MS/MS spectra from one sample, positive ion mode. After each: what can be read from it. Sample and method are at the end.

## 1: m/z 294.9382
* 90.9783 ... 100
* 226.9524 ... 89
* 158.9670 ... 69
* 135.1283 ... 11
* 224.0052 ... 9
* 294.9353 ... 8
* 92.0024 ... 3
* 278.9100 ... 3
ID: Probably not a sample metabolite as such: salt cluster ion, C4O4F6Na3+. (p = 0.97). Eluted at 9.9 min.

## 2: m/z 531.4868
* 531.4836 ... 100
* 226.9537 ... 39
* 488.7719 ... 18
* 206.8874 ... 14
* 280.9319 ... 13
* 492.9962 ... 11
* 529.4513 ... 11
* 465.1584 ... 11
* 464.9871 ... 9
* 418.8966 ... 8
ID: The ion is C32H64N2NaO2+. Another ion of the same compound would help confirm this. Much of the strong signal is not assigned to this ion. Eluted at 9.7 min.

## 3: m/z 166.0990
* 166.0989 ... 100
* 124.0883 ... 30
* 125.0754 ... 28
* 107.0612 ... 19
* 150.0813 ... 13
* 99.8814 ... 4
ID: Best ion formula, uncertain: C8H12N3O+. A better scan would help confirm this. Eluted at 9.8 min.

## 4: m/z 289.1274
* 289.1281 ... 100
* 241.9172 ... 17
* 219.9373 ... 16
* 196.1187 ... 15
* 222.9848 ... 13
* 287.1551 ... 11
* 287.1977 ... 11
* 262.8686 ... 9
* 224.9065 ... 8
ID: Best ion formula, uncertain: C14H17N4O3+. A better scan would help confirm this. Eluted at 9.4 min.

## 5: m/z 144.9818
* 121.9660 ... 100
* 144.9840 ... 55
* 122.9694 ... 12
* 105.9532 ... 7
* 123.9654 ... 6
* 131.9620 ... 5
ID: Reads as inorganic or metal-containing ion. (p = 0.80). Eluted at 9.3 min.

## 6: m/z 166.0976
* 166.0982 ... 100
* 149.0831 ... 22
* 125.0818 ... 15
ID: The ion is C8H12N3O+. A better scan would help confirm this. Eluted at 9.4 min.

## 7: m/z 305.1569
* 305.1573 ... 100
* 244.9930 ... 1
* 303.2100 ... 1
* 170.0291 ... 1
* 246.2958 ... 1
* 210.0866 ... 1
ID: Best ion formula, uncertain: C12H26NaO7+. Another ion of the same compound would help confirm this. Eluted at 9.9 min.

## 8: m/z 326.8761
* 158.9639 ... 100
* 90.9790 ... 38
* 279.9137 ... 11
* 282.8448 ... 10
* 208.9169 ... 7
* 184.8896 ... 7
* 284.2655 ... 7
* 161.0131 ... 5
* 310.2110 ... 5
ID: Reads as inorganic or metal-containing ion. A better scan would help confirm this. (p = 0.76). Eluted at 9.3 min.

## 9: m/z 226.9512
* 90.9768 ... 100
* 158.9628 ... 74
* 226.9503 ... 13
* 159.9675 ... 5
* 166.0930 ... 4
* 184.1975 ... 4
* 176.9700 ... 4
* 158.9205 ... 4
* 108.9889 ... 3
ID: Probably not a sample metabolite as such: salt cluster ion, C3HO4F3Na3+. A better scan would help confirm this. (p = 0.95). Eluted at 9.8 min.

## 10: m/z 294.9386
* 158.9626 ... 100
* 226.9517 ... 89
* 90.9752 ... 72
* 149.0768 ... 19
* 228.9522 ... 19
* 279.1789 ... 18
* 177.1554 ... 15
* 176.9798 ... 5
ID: Probably not a sample metabolite as such: salt cluster ion, C4O4F6Na3+. (p = 0.97). Eluted at 9.3 min.

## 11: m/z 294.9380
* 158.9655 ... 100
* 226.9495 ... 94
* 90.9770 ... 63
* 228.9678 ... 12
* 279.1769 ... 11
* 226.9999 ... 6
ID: Probably not a sample metabolite as such: salt cluster ion, C4O4F6Na3+. (p = 0.97). Eluted at 9.9 min.

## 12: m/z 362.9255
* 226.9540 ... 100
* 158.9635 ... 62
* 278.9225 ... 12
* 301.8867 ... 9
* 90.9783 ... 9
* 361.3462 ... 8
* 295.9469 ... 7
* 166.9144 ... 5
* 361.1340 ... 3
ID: Reads as inorganic or metal-containing ion. (p = 0.80). Eluted at 9.9 min.

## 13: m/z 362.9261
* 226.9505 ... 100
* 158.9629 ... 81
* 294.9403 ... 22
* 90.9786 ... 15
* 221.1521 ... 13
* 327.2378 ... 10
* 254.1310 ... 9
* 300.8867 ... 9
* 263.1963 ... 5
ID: Reads as inorganic or metal-containing ion. (p = 0.80). Eluted at 9.3 min.

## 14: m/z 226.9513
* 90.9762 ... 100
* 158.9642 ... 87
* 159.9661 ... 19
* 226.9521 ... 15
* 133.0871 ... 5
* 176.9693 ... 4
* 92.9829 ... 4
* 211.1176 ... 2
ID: Probably not a sample metabolite as such: salt cluster ion, C3HO4F3Na3+. A better scan would help confirm this. (p = 0.95). Eluted at 9.8 min.

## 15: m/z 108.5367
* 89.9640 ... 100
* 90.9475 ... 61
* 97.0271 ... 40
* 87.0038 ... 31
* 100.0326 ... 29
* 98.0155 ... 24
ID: Reads as inorganic or metal-containing ion. A better scan would help confirm this. (p = 0.78). Eluted at 10.0 min.

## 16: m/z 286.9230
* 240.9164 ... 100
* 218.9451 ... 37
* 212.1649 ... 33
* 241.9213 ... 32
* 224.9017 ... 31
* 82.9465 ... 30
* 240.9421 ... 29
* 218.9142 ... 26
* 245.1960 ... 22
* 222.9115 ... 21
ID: Reads as inorganic or metal-containing ion. A better scan would help confirm this. (p = 0.74). Eluted at 9.9 min.

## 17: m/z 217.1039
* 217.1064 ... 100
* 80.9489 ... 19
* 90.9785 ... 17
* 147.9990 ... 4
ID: Reads as inorganic or metal-containing ion. A better scan would help confirm this. (p = 0.78). Eluted at 9.8 min.

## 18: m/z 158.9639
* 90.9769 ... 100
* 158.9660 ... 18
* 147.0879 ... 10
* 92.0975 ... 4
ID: Probably not a sample metabolite as such: salt cluster ion, C2H2O4Na3+. A better scan would help confirm this. (p = 0.95). Eluted at 9.3 min.

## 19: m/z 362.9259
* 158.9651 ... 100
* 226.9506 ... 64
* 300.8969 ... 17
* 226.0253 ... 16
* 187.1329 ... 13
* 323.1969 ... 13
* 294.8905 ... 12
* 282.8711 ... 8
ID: Reads as inorganic or metal-containing ion. A better scan would help confirm this. (p = 0.72). Eluted at 9.4 min.

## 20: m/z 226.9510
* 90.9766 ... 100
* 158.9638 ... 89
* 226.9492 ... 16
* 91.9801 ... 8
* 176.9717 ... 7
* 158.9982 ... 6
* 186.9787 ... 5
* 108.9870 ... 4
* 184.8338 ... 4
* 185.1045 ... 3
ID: Probably not a sample metabolite as such: salt cluster ion, C3HO4F3Na3+. A better scan would help confirm this. (p = 0.95). Eluted at 9.8 min.

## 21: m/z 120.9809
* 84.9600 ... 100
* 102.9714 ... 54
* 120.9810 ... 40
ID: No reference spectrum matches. No formula scored well. Neutral losses: H2O to 102.9714, 2 H2O to 84.9600. Eluted at 10.0 min.

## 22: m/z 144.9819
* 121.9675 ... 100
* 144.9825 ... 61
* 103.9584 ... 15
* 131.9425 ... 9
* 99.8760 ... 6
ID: Best ion formula, uncertain: C2H7ClO3P+. Much of the strong signal is not assigned to this ion. Eluted at 9.9 min.

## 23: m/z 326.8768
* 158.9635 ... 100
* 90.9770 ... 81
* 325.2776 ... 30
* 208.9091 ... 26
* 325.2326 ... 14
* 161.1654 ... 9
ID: Reads as inorganic or metal-containing ion. (p = 0.80). Eluted at 9.9 min.

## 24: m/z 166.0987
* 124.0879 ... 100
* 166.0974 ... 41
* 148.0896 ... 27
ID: C8H12N3O+; most likely C8H11N3O as [M+H]+. No structure assigned. A better scan would help confirm this. (p = 0.86). Eluted at 9.7 min.
Candidates for C8H11N3O [M+H]+, with the chance of each: N-(4,6-dimethylpyrimidin-2-yl)acetamide, CC(=O)Nc1nc(C)cc(C)n1: 0.31; N-(2,4-diaminophenyl)acetamide, CC(=O)Nc1ccc(N)cc1N: 0.04; other: 0.65
Peak assignments: 124.0879 C6H10N3+; 166.0974 C8H12N3O+ (precursor)

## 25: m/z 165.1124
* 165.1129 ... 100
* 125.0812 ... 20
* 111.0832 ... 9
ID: C8H13N4+; most likely C8H12N4 as [M+H]+. No structure assigned. A better scan would help confirm this. (p = 0.71). Eluted at 9.9 min.
Peak assignments: 125.0812 C5H9N4+; 165.1129 C8H13N4+ (precursor)

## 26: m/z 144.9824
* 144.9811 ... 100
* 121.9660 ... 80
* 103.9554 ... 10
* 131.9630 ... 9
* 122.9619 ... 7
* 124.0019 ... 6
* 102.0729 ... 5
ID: Reads as inorganic or metal-containing ion. (p = 0.80). Eluted at 9.8 min.

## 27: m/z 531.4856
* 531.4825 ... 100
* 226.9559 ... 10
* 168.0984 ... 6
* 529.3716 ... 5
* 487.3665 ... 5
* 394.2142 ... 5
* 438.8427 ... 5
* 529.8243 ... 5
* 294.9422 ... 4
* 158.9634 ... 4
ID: The ion is C32H64N2NaO2+. Another ion of the same compound would help confirm this. Eluted at 9.7 min.

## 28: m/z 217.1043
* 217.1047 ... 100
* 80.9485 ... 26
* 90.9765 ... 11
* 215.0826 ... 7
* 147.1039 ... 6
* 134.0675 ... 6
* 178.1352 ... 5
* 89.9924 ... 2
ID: Reads as inorganic or metal-containing ion. A better scan would help confirm this. (p = 0.78). Eluted at 9.8 min.

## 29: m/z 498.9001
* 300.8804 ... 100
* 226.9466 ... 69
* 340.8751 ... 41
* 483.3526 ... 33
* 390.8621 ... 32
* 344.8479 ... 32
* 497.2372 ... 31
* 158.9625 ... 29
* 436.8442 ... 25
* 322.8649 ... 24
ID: Reads as inorganic or metal-containing ion. A better scan would help confirm this. (p = 0.70). Eluted at 9.9 min.

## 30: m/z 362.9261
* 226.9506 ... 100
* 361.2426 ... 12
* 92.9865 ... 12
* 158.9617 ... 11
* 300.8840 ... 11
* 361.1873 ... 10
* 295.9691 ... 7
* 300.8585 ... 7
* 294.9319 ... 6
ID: Reads as inorganic or metal-containing ion. A better scan would help confirm this. (p = 0.78). Eluted at 9.9 min.

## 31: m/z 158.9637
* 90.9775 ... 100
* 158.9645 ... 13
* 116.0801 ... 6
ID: Probably not a sample metabolite as such: salt cluster ion, C2H2O4Na3+. A better scan would help confirm this. (p = 0.95). Eluted at 9.9 min.

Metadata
Source: Homo sapiens
Instrument: maXis
Study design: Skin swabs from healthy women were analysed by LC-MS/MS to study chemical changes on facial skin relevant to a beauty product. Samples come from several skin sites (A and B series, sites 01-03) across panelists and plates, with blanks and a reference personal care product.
Method: C18 reverse phase, ESI positive, maXis
Material: facial skin swab
Extract: ethanol-water 1:1
Clinical group: healthy
Study: Shiseido skin samples
